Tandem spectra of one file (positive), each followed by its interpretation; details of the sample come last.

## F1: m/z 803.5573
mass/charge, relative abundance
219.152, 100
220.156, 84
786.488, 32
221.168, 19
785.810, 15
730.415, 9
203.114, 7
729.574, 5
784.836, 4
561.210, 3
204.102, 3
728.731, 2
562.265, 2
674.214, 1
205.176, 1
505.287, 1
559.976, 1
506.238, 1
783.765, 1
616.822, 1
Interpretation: Tentative composition C48H73N4O6+. What was isolated is the M+2 isotope of that ion. Retention time: 14.2 min.

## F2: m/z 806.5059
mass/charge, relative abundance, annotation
806.508, 100, C48H69N3NaO6+ precursor
370.174, 22, C18H25N3NaO4+
588.341, 16, 
152.007, 6, C3H3N3NaO3+
219.174, 5, C15H23O+
241.156, 4, C15H22NaO+
184.074, 1, 
Interpretation: [M+Na]+ of C48H69N3O6; a weak lead is CC(C)Cc1cc(Cn2c(=O)n(Cc3cc(CC(C)C)c(O)c(C(C)(C)C)c3)c(=O)n(Cc3cc(CC(C)C)c(O)c(C(C)(C)C)c3)c2=O)cc(C(C)(C)C)c1O or something close to it. Confidence 0.51. Retention time: 14.2 min.
Ranked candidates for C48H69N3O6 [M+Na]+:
  Irganox 3114, CC(C)(C)c1cc(Cn2c(=O)n(Cc3cc(C(C)(C)C)c(O)c(C(C)(C)C)c3)c(=O)n(Cc3cc(C(C)(C)C)c(O)c(C(C)(C)C)c3)c2=O)cc(C(C)(C)C)c1O: 30%
  CC(C)Cc1cc(Cn2c(=O)n(Cc3cc(CC(C)C)c(O)c(C(C)(C)C)c3)c(=O)n(Cc3cc(CC(C)C)c(O)c(C(C)(C)C)c3)c2=O)cc(C(C)(C)C)c1O: 3%
  other: 67%

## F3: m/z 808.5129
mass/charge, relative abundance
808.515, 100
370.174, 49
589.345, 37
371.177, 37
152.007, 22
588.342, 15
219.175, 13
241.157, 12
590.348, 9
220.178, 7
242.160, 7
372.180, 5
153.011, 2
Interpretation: Tentative composition C48H69N3NaO6+. What was isolated is the M+2 isotope of that ion. Confidence 0.71. Retention time: 14.1 min.

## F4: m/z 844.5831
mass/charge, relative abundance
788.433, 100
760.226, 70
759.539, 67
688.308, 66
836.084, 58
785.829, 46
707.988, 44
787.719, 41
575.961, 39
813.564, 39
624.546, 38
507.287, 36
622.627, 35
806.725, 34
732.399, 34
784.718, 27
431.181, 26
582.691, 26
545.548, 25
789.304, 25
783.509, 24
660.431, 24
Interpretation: Tentative composition C49H83NO8P+. Some main peaks are unassigned, so the spectrum may be mixed. Retention time: 14.3 min.

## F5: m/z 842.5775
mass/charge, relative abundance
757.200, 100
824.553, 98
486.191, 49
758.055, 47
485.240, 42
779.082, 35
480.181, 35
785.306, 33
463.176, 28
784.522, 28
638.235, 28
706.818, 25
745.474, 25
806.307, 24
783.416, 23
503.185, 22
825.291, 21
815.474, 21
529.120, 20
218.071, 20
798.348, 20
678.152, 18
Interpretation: Tentative composition C50H76N5O6+. This ion alone may not settle the call. Retention time: 14.4 min.

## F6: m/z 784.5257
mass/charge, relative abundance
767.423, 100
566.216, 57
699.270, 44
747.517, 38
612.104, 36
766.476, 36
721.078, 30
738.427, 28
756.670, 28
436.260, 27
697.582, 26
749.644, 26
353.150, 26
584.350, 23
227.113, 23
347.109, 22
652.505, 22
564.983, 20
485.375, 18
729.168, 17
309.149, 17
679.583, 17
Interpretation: Tentative composition C48H70N3O6+. This ion alone may not settle the call. Some main peaks are unassigned, so the spectrum may be mixed. Retention time: 14.1 min.

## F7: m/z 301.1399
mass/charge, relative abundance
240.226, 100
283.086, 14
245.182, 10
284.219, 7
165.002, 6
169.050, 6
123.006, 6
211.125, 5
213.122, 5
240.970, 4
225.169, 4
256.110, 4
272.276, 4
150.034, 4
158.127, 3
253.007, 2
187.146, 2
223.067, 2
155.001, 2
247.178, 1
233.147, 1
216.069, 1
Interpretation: Tentative composition C16H22NaO4+. A better scan would help confirm this. Retention time: 14.3 min.

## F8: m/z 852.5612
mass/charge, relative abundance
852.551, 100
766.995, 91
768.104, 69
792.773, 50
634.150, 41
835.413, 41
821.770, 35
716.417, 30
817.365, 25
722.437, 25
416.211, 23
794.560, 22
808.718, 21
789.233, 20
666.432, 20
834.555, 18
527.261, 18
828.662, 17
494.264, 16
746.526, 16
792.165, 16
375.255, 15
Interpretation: Neutral losses: H2O to 834.555. Retention time: 14.2 min.

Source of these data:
Source: Homo sapiens
MS platform: LTQ Velos ETD
Method: lipidomics LC-MS/MS positive mode
Material: cerebrospinal fluid
Clinical group: undiagnosed disease patient or family member
Dataset: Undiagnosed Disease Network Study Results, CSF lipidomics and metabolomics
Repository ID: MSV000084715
